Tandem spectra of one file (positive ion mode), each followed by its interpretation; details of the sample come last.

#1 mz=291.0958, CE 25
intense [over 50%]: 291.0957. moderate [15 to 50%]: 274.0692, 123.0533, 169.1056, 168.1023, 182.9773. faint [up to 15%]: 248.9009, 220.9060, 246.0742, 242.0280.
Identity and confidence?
Likely formula C12H16N2O5 ([M+Na]+, ion C12H16N2NaO5+).

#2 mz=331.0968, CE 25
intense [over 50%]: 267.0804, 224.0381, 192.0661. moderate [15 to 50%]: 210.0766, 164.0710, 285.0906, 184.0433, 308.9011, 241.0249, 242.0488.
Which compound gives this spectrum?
Neutral losses: CH2O2 to 285.0906, CH2O2 + H2O to 267.0804. Formula candidates: C13H19N2O6S+ 0.22.

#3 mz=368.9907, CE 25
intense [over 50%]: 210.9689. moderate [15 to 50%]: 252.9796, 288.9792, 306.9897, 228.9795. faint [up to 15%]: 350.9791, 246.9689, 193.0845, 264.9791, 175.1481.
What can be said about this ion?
Likely iron adduct ion: FeC13H13O9+. Confidence 0.71.

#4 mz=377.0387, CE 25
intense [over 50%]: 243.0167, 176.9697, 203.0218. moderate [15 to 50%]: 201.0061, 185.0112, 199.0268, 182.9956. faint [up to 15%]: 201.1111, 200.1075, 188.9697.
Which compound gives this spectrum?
Neutral losses: C6H8O6 to 201.0061. Formula candidates: C14H14KN2O8+ 0.21.

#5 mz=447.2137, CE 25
intense [over 50%]: 226.1232 [C15H16NO+], 182.0970 [C13H12N+]. moderate [15 to 50%]: 271.1812 [C17H23N2O+], 90.0917 [C4H12NO+]. faint [up to 15%]: 178.2262, 85.1015 [C6H13+], 149.0236 [C8H5O3+], 71.0857, 447.2164 [precursor], 404.0361.
Which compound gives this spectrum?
Best ion formula, uncertain: C23H31N2O7+. Confidence 0.66.
Candidates for C23H30N2O7 [M]+, with the chance of each: 0.22 CC(OCC[N+](C)(C)C1OC(C(=O)[O-])C(O)C(O)C1O)(c1ccccc1)c1ccccn1 | 0.78 something else

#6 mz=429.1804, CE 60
intense [over 50%]: 114.0663 [C4H8N3O+]. faint [up to 15%]: 210.9690, 85.0284, 217.0495, 211.9711, 72.0808, 280.8066, 74.0057, 290.2529, 69.0402.
Best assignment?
Best ion formula, uncertain: C18H29N4O6S+. This ion alone may not settle the call. Confidence 0.82.

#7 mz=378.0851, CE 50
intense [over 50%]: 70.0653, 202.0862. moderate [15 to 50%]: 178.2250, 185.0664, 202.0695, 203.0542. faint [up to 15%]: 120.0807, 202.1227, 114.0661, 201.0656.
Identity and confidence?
Low-mass fragments fit 120.0807 C8H10N+, 114.0661 C4H8N3O+, 70.0653 C4H8N+. Often a marker: 70.0653 (proline immonium); isomers are possible.

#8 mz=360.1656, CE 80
intense [over 50%]: 107.0493 [C7H7O+]. moderate [15 to 50%]: 85.0285 [C4H5O2+], 95.0492 [C6H7O+]. faint [up to 15%]: 116.9660, 56.9647, 121.0283 [C7H5O2+], 91.0542 [C7H7+], 79.0542 [C6H7+], 192.9974 [C5H5O8+], 93.0699 [C7H9+].
Which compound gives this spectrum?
Best ion formula, uncertain: C16H26NO8+. Confidence 0.89.

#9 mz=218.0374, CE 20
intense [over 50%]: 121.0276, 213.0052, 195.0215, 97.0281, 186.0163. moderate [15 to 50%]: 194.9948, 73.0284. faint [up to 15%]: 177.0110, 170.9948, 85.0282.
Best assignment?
No annotation.

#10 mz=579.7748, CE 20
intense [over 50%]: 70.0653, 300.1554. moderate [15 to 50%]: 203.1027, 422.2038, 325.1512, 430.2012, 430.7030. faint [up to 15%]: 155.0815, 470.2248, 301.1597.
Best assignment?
Low-mass fragments fit 155.0815 C7H11N2O2+, 70.0653 C4H8N+. Often a marker: 70.0653 (proline immonium); isomers are possible.

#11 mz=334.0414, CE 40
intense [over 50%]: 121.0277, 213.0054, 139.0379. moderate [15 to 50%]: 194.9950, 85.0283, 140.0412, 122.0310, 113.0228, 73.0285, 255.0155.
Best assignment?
Low-mass fragments fit 85.0283 C4H5O2+, 73.0285 C3H5O2+.

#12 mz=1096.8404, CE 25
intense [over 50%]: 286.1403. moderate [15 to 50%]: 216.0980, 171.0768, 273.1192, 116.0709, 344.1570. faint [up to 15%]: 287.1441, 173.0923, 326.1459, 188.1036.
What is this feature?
Low-mass fragments fit 173.0923 C7H13N2O3+, 171.0768 C7H11N2O3+, 116.0709 C5H10NO2+.

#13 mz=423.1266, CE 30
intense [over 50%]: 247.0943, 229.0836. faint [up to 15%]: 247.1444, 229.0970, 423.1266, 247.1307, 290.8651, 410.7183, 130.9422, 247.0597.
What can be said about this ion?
Neutral losses: C6H8O6 to 247.0943.

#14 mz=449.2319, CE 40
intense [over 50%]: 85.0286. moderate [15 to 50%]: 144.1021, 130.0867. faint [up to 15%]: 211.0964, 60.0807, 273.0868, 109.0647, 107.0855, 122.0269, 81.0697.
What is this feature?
Low-mass fragments fit 144.1021 C7H14NO2+, 130.0867 C6H12NO2+, 109.0647 C7H9O+, 107.0855 C8H11+, 85.0286 C4H5O2+, 81.0697 C6H9+, 60.0807 C3H10N+. Often a marker: 85.0286 (the acylcarnitine marker); isomers are possible. Formula candidates: C20H37N2O7S+ 0.19.

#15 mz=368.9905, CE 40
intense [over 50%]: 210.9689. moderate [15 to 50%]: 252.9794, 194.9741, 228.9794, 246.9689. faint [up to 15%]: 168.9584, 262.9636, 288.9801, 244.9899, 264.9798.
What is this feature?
Reads as inorganic or metal-containing ion. Confidence 0.80.

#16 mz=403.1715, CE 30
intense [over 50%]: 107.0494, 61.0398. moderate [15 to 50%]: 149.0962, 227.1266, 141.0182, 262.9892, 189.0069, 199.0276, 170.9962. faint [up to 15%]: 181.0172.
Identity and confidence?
Low-mass fragments fit 149.0962 C10H13O+, 141.0182 C6H5O4+, 107.0494 C7H7O+.

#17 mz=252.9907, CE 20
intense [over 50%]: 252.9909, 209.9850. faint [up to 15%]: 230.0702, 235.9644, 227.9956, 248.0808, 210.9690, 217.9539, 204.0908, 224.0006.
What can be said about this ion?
Reads as inorganic or metal-containing ion. A better scan would help confirm this. Confidence 0.78.

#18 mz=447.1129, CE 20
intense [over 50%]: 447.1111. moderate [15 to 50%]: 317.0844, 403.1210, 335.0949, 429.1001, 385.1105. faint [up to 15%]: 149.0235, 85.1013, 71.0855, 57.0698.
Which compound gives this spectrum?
Low-mass fragments fit 85.1013 C6H13+, 71.0855 C5H11+, 57.0698 C4H9+.

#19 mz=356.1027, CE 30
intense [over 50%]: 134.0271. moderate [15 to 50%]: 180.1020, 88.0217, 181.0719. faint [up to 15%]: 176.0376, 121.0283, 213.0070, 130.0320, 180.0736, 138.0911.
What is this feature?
Low-mass fragments fit 121.0283 C7H5O2+.

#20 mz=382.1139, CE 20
intense [over 50%]: 206.0814 [C11H12NO3+]. faint [up to 15%]: 382.1133 [precursor], 315.0689, 206.1177.
Annotation?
Best ion formula, uncertain: C17H20NO9+. Confidence 0.54.

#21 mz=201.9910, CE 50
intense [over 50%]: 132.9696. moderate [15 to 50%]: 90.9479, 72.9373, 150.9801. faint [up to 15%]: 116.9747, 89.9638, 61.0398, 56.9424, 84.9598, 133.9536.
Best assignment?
Reads as inorganic or metal-containing ion. Confidence 0.80.

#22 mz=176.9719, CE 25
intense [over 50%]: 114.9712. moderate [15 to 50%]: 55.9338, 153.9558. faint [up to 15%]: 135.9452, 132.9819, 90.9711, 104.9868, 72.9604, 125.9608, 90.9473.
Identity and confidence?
Reads as inorganic or metal-containing ion. Confidence 0.80.

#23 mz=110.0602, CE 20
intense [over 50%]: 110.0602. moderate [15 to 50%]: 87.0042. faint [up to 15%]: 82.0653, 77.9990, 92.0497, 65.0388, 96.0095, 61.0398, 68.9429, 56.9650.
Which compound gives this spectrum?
Best ion formula, uncertain: C6H8NO+.

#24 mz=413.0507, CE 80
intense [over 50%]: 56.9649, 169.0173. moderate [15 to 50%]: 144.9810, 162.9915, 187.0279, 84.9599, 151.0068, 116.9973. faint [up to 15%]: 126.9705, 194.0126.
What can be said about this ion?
Likely calcium adduct ion: CaC14H17N2O10+. Confidence 0.58.

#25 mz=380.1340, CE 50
intense [over 50%]: 271.0964 [C16H15O4+]. moderate [15 to 50%]: 267.0651 [C16H11O4+]. faint [up to 15%]: 272.0997, 239.0701 [C15H11O3+], 211.0751 [C14H11O2+], 228.0779, 256.0729, 56.9645, 243.1015, 253.0857.
Which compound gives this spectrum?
Best ion formula, uncertain: C18H22NO8+. Confidence 0.81.

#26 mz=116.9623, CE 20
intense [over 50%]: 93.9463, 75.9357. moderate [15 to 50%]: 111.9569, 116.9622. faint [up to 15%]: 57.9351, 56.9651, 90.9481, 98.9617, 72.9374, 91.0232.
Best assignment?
Reads as inorganic or metal-containing ion. Confidence 0.80.

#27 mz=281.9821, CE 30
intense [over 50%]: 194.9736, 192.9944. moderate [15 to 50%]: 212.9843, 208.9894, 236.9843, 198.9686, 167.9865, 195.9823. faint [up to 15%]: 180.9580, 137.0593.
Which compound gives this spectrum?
Likely iron adduct ion: FeC10H10O6+. Confidence 0.84.

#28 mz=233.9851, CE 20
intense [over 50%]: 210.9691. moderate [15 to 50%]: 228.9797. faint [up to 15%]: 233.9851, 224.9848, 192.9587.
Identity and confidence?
Reads as inorganic or metal-containing ion. Confidence 0.80.

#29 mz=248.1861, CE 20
intense [over 50%]: 248.1860 [precursor], 230.1752 [C12H24NO3+ (loss of H2O)]. moderate [15 to 50%]: 122.0272, 212.1647 [C12H22NO2+ (loss of 2 H2O)]. faint [up to 15%]: 164.0377, 183.9927, 225.0194, 205.0159, 74.0602 [C3H8NO+], 222.0185.
Identity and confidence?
Likely formula C12H25NO4 ([M+H]+, ion C12H26NO4+). Confidence 0.81.
Candidates for C12H25NO4 [M+H]+, with the chance of each: 0.20 2-hexyl-6-(hydroxymethyl)piperidine-3,4,5-triol, CCCCCCC1NC(CO)C(O)C(O)C1O | 0.10 CCCCCCC(O)C1NC(CO)C(O)C1O | 0.07 1-hexyl-2-(hydroxymethyl)piperidine-3,4,5-triol, CCCCCCN1CC(O)C(O)C(O)C1CO | 0.63 something else

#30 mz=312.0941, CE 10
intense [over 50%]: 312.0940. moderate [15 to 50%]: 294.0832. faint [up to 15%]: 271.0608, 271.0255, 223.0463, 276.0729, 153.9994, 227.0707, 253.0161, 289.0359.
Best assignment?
Neutral losses: H2O to 294.0832, 2 H2O to 276.0729.

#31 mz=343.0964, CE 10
intense [over 50%]: 343.0963 [precursor]. moderate [15 to 50%]: 238.0534 [C11H12NO3S+], 283.0750 [C12H15N2O4S+ (loss of C2H4O2)]. faint [up to 15%]: 167.0704 [C9H11O3+], 325.0858 [C14H17N2O5S+ (loss of H2O)], 320.0479, 149.0960 [C10H13O+], 307.0757 [C14H15N2O4S+ (loss of 2 H2O)], 214.0532 [C9H12NO3S+], 167.1071 [C10H15O2+].
Identity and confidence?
Likely formula C14H18N2O6S ([M+H]+, ion C14H19N2O6S+). A better scan would help confirm this. Confidence 0.81.

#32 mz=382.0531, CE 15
intense [over 50%]: 382.0532 [precursor]. moderate [15 to 50%]: 302.0962 [C15H16N3O2S+ (loss of SO3)], 206.0807 [C11H12NO3+]. faint [up to 15%]: 205.0467, 206.0506 [C10H10N2OS+•], 200.0249, 178.2260, 168.0480 [C8H10NOS+], 315.0691, 199.0210.
Which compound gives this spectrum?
Likely formula C15H15N3O5S2 ([M+H]+, ion C15H16N3O5S2+). A better scan would help confirm this. Confidence 0.83.

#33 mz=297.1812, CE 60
intense [over 50%]: 85.0286 [C4H5O2+], 136.0758 [C8H10NO+]. moderate [15 to 50%]: 56.9650, 118.0652 [C8H8N+], 212.9832, 69.0337 [C4H5O+], 84.0810 [C5H10N+]. faint [up to 15%]: 94.0653 [C6H8N+], 60.0810 [C3H10N+], 194.9729.
Best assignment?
Likely formula C15H24N2O4 ([M+H]+, ion C15H25N2O4+). Likely class: Fatty Acyls. Confidence 0.83.
Candidates for C15H24N2O4 [M+H]+, with the chance of each: 0.14 C[N+](C)(C)CC(CC(=O)[O-])OC(=O)CCCn1cccc1 (in silico) | 0.86 something else

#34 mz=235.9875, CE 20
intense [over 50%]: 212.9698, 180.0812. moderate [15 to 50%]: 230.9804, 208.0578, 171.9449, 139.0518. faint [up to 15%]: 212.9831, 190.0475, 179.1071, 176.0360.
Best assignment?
No annotation.

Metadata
Source given for the study: Homo sapiens
Title: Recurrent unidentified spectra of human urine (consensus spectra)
